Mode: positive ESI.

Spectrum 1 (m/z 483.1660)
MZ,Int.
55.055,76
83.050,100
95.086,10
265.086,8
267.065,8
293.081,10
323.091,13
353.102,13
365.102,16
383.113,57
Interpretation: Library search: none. No confident formula. Low-mass fragments fit 95.086 C7H11+. Energy setting: 27.5.

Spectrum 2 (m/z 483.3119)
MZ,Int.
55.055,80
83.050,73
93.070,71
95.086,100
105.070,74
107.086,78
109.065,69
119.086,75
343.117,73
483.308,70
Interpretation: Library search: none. No confident formula. Low-mass fragments fit 119.086 C9H11+, 109.065 C7H9O+, 107.086 C8H11+, 105.070 C8H9+, 95.086 C7H11+, 93.070 C7H9+. Energy setting: 27.5.

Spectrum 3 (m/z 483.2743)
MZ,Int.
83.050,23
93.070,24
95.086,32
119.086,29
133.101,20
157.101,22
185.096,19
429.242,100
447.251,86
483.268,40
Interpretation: Ion formula probably C29H39O6+. Energy setting: 27.5.
Assigned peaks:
83.050 = C5H7O+
93.070 = C7H9+
95.086 = C7H11+
119.086 = C9H11+
133.101 = C10H13+
157.101 = C12H13+
185.096 = C13H13O+
429.242 = C29H33O3+

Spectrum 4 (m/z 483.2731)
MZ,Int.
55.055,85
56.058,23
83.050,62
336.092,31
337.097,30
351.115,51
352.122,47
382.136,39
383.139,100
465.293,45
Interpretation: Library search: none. No confident formula. Low-mass fragments fit 83.050 C5H7O+. Energy setting: 27.5.

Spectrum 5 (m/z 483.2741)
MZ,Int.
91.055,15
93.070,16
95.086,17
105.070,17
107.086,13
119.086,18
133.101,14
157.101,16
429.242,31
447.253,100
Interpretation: Ion formula probably C29H39O6+. Energy setting: 27.5.
Assigned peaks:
91.055 = C7H7+
93.070 = C7H9+
95.086 = C7H11+
105.070 = C8H9+
107.086 = C8H11+
119.086 = C9H11+
133.101 = C10H13+
157.101 = C12H13+
447.253 = C29H35O4+

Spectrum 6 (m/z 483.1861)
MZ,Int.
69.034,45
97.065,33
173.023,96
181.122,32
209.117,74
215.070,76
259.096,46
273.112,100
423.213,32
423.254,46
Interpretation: Ion formula probably C23H31O11+. Energy setting: 27.5.
Assigned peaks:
69.034 = C4H5O+
97.065 = C6H9O+
181.122 = C11H17O2+
209.117 = C12H17O3+
215.070 = C13H11O3+
259.096 = C15H15O4+
273.112 = C16H17O4+

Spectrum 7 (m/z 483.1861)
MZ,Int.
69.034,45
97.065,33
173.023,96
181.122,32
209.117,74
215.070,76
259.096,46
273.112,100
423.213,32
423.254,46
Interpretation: Ion formula probably C23H31O11+. Energy setting: 27.5.
Assigned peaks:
69.034 = C4H5O+
97.065 = C6H9O+
181.122 = C11H17O2+
209.117 = C12H17O3+
215.070 = C13H11O3+
259.096 = C15H15O4+
273.112 = C16H17O4+

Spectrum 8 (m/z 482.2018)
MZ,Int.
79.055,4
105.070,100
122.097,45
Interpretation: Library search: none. No confident formula. Low-mass fragments fit 122.097 C8H12N+, 105.070 C8H9+. Energy setting: 27.5.

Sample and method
Source given for the study: Schisandra chinensis
Mass spectrometer: Q Exactive
Title: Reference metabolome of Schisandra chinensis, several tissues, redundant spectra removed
